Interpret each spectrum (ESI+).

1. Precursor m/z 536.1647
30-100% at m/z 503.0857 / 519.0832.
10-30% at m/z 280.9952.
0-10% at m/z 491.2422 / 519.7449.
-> Reads as siloxane background ion. A better scan would help confirm this. Confidence 0.93. Observed at 18.1 min.

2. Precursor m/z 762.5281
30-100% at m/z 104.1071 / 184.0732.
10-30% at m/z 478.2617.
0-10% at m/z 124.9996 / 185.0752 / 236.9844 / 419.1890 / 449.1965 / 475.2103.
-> Likely formula C40H76NO10P ([M+H]+, ion C40H77NO10P+). Likely class: Glycerophospholipids. Confidence 0.85. Observed at 18.1 min.
Assigned peaks: 104.1071 C5H14NO+; 124.9996 C2H6O4P+; 184.0732 C5H15NO4P+

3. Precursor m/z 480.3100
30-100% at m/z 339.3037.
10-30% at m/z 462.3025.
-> Tentative composition C23H47NO7P+. A better scan would help confirm this. Confidence 0.74. Observed at 18.2 min.

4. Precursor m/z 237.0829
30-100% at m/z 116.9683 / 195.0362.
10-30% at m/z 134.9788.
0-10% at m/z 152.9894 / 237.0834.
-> Probably not a sample metabolite as such: calcium adduct ion, CaC8H21O3S+. Confidence 0.93. Observed at 18.2 min.

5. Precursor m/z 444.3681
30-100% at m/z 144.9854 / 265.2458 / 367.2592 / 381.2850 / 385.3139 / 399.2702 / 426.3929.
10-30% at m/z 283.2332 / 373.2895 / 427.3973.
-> Tentative composition C25H50NO5+. A better scan would help confirm this. Observed at 18.3 min.

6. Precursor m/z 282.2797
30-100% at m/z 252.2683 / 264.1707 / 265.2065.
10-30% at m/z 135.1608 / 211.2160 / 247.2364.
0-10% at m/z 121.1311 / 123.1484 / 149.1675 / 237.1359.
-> Tentative composition C18H36NO+. A better scan would help confirm this. Much of the strong signal is not assigned to this ion. Observed at 18.4 min.

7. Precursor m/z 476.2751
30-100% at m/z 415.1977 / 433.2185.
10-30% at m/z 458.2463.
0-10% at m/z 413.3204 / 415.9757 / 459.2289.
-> Composition C21H44NNaO7P+; not identified further. A better scan would help confirm this. Much of the strong signal is not assigned to this ion. Observed at 18.4 min.

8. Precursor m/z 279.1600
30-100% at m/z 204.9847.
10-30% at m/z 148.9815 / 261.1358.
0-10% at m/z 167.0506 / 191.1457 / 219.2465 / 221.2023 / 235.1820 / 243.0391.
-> Composition C16H23O4+; not identified further. A better scan would help confirm this. Much of the strong signal is not assigned to this ion. Observed at 18.6 min.

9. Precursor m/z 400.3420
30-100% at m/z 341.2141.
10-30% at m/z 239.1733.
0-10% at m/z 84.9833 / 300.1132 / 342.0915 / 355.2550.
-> Tentative composition C23H46NO4+. Much of the strong signal is not assigned to this ion. Observed at 18.7 min.

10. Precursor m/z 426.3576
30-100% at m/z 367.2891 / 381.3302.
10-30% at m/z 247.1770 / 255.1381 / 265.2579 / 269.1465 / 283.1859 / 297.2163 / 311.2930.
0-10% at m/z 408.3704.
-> Tentative composition C25H48NO4+. Much of the strong signal is not assigned to this ion. Observed at 18.8 min.

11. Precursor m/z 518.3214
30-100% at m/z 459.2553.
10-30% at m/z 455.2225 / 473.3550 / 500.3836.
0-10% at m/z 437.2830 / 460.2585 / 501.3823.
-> Tentative composition C24H50NNaO7P+. Much of the strong signal is not assigned to this ion. Observed at 18.9 min.

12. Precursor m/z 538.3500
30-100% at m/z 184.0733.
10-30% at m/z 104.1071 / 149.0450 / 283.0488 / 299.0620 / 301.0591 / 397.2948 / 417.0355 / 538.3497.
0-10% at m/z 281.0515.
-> Probably LPC 18:1;O, C26H52NO8P, as [M+H]+. Confidence 0.89. Observed at 18.9 min.
Assigned peaks: 104.1071 C5H14NO+; 149.0450 C5H9O5+; 184.0733 C5H15NO4P+; 397.2948 C23H41O5+; 538.3497 C26H53NO8P+ precursor

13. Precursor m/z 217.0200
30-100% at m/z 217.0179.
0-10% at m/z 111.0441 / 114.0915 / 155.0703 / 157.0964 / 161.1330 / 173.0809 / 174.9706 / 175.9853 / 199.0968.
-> Not annotated. Observed at 18.9 min.

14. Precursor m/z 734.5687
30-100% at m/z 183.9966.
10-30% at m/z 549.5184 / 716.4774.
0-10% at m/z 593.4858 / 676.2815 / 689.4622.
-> Tentative composition C40H81NO8P+. A better scan would help confirm this. Much of the strong signal is not assigned to this ion. Observed at 19.0 min.

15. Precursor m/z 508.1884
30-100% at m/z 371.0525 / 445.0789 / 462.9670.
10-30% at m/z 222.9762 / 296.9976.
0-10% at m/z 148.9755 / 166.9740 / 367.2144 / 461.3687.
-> Reads as siloxane background ion. A better scan would help confirm this. Confidence 0.93. Observed at 19.2 min.

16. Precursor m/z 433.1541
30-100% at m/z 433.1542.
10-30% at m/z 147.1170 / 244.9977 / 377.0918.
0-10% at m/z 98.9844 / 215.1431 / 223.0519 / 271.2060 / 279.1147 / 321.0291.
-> Neutral losses: C4H8 to 377.0918. Fragments with one fitting formula: 147.1170 C11H15+. Observed at 19.2 min.

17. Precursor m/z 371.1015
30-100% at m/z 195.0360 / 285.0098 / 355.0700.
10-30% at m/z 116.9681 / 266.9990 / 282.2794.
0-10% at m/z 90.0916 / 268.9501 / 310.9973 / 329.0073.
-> Reads as siloxane background ion. Confidence 0.95. Observed at 19.3 min.

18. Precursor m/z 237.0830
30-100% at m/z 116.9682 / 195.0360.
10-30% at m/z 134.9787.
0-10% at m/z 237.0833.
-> Probably not a sample metabolite as such: calcium adduct ion, CaC8H21O3S+. Confidence 0.93. Observed at 19.3 min.

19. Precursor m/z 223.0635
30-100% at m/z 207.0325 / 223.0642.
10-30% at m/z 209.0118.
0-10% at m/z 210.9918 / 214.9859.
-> Reads as siloxane background ion. A better scan would help confirm this. Confidence 0.93. Observed at 19.3 min.

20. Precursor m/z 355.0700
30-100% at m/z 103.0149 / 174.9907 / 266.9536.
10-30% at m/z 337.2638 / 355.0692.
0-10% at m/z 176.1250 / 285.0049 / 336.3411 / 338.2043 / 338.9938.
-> Reads as siloxane background ion. A better scan would help confirm this. Confidence 0.93. Observed at 19.4 min.

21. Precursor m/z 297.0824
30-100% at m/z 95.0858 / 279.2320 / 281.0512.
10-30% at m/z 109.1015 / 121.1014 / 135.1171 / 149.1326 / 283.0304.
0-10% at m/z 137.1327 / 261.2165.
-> Reads as siloxane background ion. Confidence 0.95. Observed at 19.4 min.

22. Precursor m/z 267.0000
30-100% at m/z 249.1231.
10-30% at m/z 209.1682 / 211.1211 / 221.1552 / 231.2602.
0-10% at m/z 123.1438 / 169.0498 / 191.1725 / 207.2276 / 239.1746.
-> Reads as inorganic or metal-containing ion. A better scan would help confirm this. Confidence 0.71. Observed at 19.5 min.

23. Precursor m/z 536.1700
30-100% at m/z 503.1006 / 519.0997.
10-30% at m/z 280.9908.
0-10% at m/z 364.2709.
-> Reads as siloxane background ion. A better scan would help confirm this. Confidence 0.93. Observed at 19.8 min.

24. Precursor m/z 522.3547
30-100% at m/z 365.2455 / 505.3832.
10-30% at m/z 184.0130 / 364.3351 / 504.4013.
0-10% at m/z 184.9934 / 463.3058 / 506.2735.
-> Tentative composition C26H53NO7P+. Much of the strong signal is not assigned to this ion. Observed at 19.8 min.

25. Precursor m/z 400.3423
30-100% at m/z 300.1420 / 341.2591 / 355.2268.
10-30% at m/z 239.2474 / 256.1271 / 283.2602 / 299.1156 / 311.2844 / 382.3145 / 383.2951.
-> Tentative composition C23H46NO4+. A better scan would help confirm this. Observed at 19.9 min.

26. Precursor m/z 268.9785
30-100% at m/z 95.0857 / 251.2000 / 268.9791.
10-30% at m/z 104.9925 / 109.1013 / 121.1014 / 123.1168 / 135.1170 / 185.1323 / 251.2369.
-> No confident match or formula. Observed at 20.0 min.

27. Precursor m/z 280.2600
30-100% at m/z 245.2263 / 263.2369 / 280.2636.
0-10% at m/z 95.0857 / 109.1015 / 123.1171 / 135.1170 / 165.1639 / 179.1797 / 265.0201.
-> Not annotated. Observed at 20.0 min.

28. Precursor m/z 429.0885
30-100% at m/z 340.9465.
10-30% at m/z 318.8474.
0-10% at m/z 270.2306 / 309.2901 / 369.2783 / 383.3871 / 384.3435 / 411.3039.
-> Reads as siloxane background ion. A better scan would help confirm this. Confidence 0.93. Observed at 20.1 min.

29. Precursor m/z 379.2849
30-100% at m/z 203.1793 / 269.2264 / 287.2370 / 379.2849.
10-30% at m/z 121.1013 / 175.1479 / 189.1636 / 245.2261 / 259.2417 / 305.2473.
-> Likely formula C23H38O4 ([M+H]+, ion C23H39O4+). Likely class: Glycerolipids. Confidence 1.00. Observed at 20.2 min.
Assigned peaks: 121.1013 C9H13+; 175.1479 C13H19+; 189.1636 C14H21+; 203.1793 C15H23+; 245.2261 C18H29+; 259.2417 C19H31+; 269.2264 C20H29+; 287.2370 C20H31O+; 305.2473 C20H33O2+; 379.2849 C23H39O4+ precursor

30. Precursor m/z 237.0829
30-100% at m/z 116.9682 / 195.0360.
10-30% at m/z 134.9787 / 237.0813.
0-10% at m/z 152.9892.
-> Probably not a sample metabolite as such: calcium adduct ion, CaC8H21O3S+. Confidence 0.93. Observed at 20.4 min.

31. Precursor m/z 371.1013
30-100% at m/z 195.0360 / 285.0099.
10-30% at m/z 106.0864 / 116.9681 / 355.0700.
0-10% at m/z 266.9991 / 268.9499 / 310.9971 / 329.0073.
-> Reads as siloxane background ion. Confidence 0.95. Observed at 20.4 min.

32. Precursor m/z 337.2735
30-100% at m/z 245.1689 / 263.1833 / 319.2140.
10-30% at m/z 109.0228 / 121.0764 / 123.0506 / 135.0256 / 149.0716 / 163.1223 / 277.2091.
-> Composition C21H37O3+; not identified further. A better scan would help confirm this. Much of the strong signal is not assigned to this ion. Observed at 20.5 min.

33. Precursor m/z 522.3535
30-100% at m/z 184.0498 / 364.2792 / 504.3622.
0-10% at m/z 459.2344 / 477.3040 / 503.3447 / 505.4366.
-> Composition C26H53NO7P+; not identified further. A better scan would help confirm this. Much of the strong signal is not assigned to this ion. Observed at 20.5 min.

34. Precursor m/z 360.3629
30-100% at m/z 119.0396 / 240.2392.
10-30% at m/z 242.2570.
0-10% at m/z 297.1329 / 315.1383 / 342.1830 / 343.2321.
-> Composition C25H46N+; not identified further. A better scan would help confirm this. Much of the strong signal is not assigned to this ion. Observed at 20.5 min.

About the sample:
Organism or sample type: Mus musculus
Mass spectrometer: LTQ Orbitrap Velos
Method: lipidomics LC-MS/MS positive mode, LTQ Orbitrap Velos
Material: lung
Time: 7 days
Dataset: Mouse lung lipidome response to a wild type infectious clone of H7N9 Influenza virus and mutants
